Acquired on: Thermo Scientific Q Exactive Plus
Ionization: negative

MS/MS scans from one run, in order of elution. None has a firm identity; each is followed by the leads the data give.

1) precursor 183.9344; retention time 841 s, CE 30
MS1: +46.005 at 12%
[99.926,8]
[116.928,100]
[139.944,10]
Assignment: Reads as inorganic or metal-containing ion. Confidence 0.80.

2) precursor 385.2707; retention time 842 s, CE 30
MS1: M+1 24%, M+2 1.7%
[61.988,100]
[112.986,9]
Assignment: Ion formula probably C20H37N2O5-. Confidence 0.76.

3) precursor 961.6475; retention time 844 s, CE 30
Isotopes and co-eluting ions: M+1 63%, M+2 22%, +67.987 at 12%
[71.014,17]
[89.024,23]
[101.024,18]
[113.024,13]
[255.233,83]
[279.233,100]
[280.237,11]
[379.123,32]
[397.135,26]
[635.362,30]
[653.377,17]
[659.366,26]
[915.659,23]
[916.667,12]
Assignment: No confident match or formula.

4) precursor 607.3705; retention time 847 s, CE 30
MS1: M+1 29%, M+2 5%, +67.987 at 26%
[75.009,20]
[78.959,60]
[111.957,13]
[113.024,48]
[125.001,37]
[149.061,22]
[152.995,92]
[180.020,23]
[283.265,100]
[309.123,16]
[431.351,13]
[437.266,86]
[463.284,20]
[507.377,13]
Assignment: Ion formula probably C30H55O12-. Another ion of the same compound would help confirm this. Some main peaks are unassigned, so the spectrum may be mixed.

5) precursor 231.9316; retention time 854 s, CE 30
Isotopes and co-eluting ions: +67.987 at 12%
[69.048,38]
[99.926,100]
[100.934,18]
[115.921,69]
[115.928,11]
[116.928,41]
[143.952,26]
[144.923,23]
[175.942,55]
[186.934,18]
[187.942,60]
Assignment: Reads as inorganic or metal-containing ion. Confidence 0.80.

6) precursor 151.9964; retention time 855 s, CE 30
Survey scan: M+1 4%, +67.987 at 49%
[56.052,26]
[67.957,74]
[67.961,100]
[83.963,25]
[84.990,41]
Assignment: Reads as inorganic or metal-containing ion. Confidence 0.65.

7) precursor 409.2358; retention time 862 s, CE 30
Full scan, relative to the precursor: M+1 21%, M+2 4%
[78.959,34] <O3P->
[152.996,100] <C3H6O5P->
[409.236,35] <precursor>
Assignment: Probably LPA 16:0, C19H39O7P, as [M-H]-. Confidence 0.84.

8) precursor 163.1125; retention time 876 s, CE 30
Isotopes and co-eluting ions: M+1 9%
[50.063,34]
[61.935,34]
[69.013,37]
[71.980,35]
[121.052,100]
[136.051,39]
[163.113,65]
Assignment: The ion is C11H15O-. May be an in-source fragment. Some main peaks are unassigned, so the spectrum may be mixed.

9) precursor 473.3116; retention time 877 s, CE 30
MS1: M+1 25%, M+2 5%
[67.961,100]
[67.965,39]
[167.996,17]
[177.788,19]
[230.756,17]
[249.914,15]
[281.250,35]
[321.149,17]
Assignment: The ion is C25H45O8-. This scan alone may not settle the call. Some main peaks are unassigned, so the spectrum may be mixed.

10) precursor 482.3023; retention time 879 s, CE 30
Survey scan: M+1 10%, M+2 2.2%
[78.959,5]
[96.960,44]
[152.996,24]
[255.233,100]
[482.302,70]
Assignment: Ion formula probably C27H45O5S-. What was isolated is the M+1 isotope of that ion. Confidence 0.71.

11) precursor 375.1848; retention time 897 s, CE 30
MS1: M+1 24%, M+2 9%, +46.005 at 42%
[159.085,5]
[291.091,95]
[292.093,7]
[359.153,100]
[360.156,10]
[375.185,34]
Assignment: Tentative formulas, best first: C20H28N2O3P-, score 0.58. The first would be C20H29N2O3P as [M-H]-. Under C20H28N2O3P-: peaks explained: 359.153 C19H24N2O3P-, 291.091 C14H16N2O3P-.

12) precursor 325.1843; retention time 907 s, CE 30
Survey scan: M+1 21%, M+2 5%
[128.021,1]
[183.012,9] <C8H7O3S->
[184.020,2] <C8H8O3S-•>
[295.296,1]
[325.184,100] <precursor>
Assignment: [M-H]- of C18H30O3S; a weak lead is Dodecylbenzenesulfonic acid, CCCCCCCCCCCCc1ccc(S(=O)(=O)O)cc1 or something close to it. Class: Benzene and substituted derivatives. Confidence 0.60.
Candidates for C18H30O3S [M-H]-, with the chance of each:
Dodecylbenzenesulfonic acid, CCCCCCCCCCCCc1ccc(S(=O)(=O)O)cc1 (60%)
4-dodecan-3-ylbenzenesulfonic acid, CCCCCCCCCC(CC)c1ccc(S(=O)(=O)O)cc1 (8%)
none of these (32%)

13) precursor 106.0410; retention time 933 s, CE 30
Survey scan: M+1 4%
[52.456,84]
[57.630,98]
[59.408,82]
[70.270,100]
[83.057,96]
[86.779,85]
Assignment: Ion formula probably C5H4N3-. This scan alone may not settle the call. Some main peaks are unassigned, so the spectrum may be mixed.

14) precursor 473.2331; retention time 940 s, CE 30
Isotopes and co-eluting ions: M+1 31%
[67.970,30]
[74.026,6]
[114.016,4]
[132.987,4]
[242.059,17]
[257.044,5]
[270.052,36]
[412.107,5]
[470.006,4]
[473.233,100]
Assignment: Ion formula probably C30H33O5-. This scan alone may not settle the call.

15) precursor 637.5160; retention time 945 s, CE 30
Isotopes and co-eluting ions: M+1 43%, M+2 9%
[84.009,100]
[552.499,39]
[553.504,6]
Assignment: Tentative formulas, best first: C37H69N2O6-, score 0.25.
